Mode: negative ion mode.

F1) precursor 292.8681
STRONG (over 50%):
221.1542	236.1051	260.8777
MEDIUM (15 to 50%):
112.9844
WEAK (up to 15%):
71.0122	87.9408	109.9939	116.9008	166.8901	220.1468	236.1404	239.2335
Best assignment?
Reads as inorganic or metal-containing ion. A better scan would help confirm this. The spectrum may be mixed. Retention time: 1694 s. CE 21.5.

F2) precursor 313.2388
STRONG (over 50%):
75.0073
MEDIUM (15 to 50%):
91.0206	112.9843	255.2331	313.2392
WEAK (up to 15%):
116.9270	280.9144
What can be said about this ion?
Ion C18H33O4-, likely [M-H]- of C18H34O4; structure open. Some main peaks are unassigned, so the spectrum may be mixed. Retention time: 1694 s. CE 21.5.

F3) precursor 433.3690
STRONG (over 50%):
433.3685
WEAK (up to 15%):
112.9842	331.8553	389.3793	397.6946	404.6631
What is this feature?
Ion formula C28H49O3-; adduct and structure open. Retention time: 1694 s. CE 21.5.

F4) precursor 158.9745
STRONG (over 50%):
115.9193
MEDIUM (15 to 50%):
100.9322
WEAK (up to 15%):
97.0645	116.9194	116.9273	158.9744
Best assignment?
Reads as inorganic or metal-containing ion. Retention time: 1695 s. CE 21.5.

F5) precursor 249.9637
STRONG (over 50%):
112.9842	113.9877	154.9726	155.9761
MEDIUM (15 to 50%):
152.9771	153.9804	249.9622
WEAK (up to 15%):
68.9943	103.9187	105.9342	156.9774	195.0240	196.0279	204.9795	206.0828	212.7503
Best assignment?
Reads as inorganic or metal-containing ion. Retention time: 1695 s. CE 21.5.

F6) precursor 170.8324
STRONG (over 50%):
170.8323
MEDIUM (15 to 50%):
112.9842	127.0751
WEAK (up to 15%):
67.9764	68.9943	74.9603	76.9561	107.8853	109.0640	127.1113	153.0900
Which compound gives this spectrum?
Reads as inorganic or metal-containing ion. The spectrum may be mixed. Retention time: 1696 s. CE 21.5.

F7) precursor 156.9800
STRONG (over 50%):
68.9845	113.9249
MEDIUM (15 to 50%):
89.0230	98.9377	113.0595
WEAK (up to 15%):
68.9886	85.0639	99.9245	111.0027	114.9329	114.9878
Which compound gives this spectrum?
Reads as inorganic or metal-containing ion. The spectrum may be mixed. Retention time: 1696 s. CE 21.5.

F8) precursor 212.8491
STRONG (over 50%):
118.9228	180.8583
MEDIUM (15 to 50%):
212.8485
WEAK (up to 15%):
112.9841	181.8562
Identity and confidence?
Reads as inorganic or metal-containing ion. The spectrum may be mixed. Retention time: 1697 s. CE 21.5.

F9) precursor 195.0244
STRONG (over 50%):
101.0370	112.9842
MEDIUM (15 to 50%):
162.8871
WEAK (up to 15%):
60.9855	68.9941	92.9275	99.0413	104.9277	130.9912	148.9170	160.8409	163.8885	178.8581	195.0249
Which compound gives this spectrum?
Reads as inorganic or metal-containing ion. Retention time: 1697 s. CE 21.5.

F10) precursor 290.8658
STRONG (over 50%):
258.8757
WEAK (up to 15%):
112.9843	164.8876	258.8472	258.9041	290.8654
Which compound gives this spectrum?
Reads as inorganic or metal-containing ion. A better scan would help confirm this. Retention time: 1697 s. CE 21.5.

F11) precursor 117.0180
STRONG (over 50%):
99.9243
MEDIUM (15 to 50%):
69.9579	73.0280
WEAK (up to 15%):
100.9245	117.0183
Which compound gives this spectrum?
Reads as inorganic or metal-containing ion. The spectrum may be mixed. Retention time: 1697 s. CE 21.5.

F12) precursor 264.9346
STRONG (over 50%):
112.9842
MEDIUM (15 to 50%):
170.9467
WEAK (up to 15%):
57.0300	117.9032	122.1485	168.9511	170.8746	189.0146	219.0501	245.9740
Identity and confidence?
Reads as inorganic or metal-containing ion. Retention time: 1697 s. CE 21.5.

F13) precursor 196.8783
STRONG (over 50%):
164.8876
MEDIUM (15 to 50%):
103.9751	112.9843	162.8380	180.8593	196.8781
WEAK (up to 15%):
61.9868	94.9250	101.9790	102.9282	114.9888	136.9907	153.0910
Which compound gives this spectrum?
Reads as inorganic or metal-containing ion. The spectrum may be mixed. Retention time: 1698 s. CE 21.5.

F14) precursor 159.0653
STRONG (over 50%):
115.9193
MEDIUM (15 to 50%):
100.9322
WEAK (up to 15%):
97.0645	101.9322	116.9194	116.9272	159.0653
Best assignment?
Reads as inorganic or metal-containing ion. The spectrum may be mixed. Retention time: 1699 s. CE 21.5.

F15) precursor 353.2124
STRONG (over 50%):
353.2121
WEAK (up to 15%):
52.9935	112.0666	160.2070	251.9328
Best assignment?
Best ion formula, uncertain: C23H29O3-. A better scan would help confirm this. Retention time: 1699 s. CE 21.5.

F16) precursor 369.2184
STRONG (over 50%):
233.1657 [C14H21N2O-]	295.1818 [C19H23N2O-]
WEAK (up to 15%):
57.9944 [CNO2-]	65.9785	69.0284	94.8604	103.0480	112.9845	202.9843	231.7963	232.9865
What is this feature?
Best ion formula, uncertain: C22H29N2O3-. A better scan would help confirm this. Retention time: 1700 s. CE 21.5.

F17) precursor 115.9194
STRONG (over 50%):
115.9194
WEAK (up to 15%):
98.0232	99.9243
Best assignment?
Reads as inorganic or metal-containing ion. Retention time: 1700 s. CE 21.5.

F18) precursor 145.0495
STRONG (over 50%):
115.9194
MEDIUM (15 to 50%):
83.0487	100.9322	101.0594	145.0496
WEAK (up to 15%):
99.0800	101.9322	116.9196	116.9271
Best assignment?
Reads as inorganic or metal-containing ion. A better scan would help confirm this. The spectrum may be mixed. Retention time: 1700 s. CE 21.5.

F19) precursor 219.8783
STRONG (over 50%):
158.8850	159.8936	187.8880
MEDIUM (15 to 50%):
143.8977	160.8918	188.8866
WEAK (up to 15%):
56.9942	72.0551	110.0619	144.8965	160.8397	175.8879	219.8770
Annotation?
Reads as inorganic or metal-containing ion. Retention time: 1700 s. CE 21.5.

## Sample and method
Species: Solanum lycopersicum
Mass spectrometer: Thermo Q Exactive Plus Orbitrap
Material: roots
Treatment: hypoxia (48 h waterlogging)
Strain: Moneymaker
Extract: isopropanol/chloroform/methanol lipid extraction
Method: C30 reversed phase, negative mode
Sample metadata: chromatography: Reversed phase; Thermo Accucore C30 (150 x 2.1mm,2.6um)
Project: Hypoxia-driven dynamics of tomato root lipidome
